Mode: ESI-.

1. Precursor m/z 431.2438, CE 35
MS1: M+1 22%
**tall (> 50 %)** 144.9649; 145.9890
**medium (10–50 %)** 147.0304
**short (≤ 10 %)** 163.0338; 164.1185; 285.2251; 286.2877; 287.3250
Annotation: Ion formula probably C25H35O6-. A better scan would help confirm this. Some main peaks are unassigned, so the spectrum may be mixed. tR 82.8 min.

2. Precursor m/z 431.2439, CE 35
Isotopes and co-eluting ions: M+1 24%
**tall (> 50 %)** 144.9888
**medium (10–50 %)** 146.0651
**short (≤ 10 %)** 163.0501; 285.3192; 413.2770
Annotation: Ion formula probably C25H35O6-. A better scan would help confirm this. Some main peaks are unassigned, so the spectrum may be mixed. tR 82.7 min.

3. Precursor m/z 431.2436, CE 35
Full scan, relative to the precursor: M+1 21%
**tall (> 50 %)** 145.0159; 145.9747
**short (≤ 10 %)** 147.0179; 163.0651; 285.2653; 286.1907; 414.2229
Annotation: Ion formula C25H35O6-; adduct and structure open. A better scan would help confirm this. Some main peaks are unassigned, so the spectrum may be mixed. tR 82.9 min.

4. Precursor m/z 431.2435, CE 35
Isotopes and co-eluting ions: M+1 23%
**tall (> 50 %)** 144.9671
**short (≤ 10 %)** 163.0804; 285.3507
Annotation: Ion formula C25H35O6-; adduct and structure open. A better scan would help confirm this. Some main peaks are unassigned, so the spectrum may be mixed. tR 83.0 min.

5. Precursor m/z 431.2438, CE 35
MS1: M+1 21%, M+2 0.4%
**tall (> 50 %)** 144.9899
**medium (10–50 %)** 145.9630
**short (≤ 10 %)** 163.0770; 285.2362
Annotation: Ion formula probably C25H35O6-. A better scan would help confirm this. Some main peaks are unassigned, so the spectrum may be mixed. tR 82.7 min.

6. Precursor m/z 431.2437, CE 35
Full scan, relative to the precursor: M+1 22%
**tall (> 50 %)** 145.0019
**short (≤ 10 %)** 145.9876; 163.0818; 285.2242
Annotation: Ion formula C25H35O6-; adduct and structure open. A better scan would help confirm this. Some main peaks are unassigned, so the spectrum may be mixed. tR 82.8 min.

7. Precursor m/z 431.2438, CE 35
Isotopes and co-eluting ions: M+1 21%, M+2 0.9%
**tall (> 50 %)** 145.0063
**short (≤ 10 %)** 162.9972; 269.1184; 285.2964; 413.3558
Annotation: Ion formula probably C25H35O6-. A better scan would help confirm this. Some main peaks are unassigned, so the spectrum may be mixed. tR 82.6 min.

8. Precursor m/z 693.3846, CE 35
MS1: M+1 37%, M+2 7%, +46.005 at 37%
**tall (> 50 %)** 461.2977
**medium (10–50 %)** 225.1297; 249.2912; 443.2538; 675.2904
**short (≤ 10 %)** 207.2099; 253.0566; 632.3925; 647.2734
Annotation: Ranked ion formulas (unconfirmed): C31H58N4O11P-, score 0.25. tR 82.6 min.

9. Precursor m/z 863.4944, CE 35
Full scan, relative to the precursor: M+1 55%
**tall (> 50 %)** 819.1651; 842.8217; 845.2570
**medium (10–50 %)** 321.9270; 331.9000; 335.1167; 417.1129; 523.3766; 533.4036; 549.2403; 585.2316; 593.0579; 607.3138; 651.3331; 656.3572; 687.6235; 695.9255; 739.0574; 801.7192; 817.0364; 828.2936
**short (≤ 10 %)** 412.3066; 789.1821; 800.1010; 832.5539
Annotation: Ion formula probably C50H71O12-. This ion alone may not settle the call. Some main peaks are unassigned, so the spectrum may be mixed. tR 83.0 min.

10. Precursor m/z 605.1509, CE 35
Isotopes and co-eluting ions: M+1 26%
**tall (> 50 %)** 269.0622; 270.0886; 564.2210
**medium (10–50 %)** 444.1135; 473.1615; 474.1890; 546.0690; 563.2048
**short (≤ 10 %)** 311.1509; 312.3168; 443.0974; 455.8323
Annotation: Ion formula probably C28H29O15-. tR 82.9 min.

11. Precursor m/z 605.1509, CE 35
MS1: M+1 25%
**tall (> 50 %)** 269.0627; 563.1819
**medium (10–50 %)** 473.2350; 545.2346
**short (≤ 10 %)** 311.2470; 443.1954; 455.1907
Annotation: Ion formula probably C28H29O15-. A better scan would help confirm this. Some main peaks are unassigned, so the spectrum may be mixed. tR 82.9 min.

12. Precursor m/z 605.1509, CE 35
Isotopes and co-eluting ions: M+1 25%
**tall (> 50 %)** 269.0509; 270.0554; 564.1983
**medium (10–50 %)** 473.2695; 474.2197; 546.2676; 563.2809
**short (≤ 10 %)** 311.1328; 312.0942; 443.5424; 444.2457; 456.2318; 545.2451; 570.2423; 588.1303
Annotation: Ion formula C28H29O15-; adduct and structure open. A better scan would help confirm this. Some main peaks are unassigned, so the spectrum may be mixed. tR 82.9 min.

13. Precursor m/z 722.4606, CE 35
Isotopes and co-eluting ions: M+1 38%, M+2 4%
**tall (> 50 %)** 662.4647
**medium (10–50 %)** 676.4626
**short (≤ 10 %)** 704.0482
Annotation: Ion formula probably C36H69NO11P-. tR 82.8 min.

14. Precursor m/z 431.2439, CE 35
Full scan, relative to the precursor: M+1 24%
**tall (> 50 %)** 144.9770 [C4HO6-]
**short (≤ 10 %)** 162.9372; 269.1803; 285.2206; 413.3755
Annotation: Ion formula probably C25H35O6-. A better scan would help confirm this. tR 82.7 min.

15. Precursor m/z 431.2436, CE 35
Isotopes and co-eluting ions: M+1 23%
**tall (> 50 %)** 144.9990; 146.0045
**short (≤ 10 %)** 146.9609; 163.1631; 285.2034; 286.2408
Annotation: Ion formula C25H35O6-; adduct and structure open. A better scan would help confirm this. Some main peaks are unassigned, so the spectrum may be mixed. tR 82.9 min.

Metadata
Listed for the study as a whole: Petroselinum crispum, blank sample
MS platform: LTQ-FT (Thermo Fisher Scientific)
This injection: organism: Petroselinum crispum; cultivar: Paramount; tissue: shoot; treatment: greenhouse grown, 34S labeled
Title: LC-MS analysis of parsley
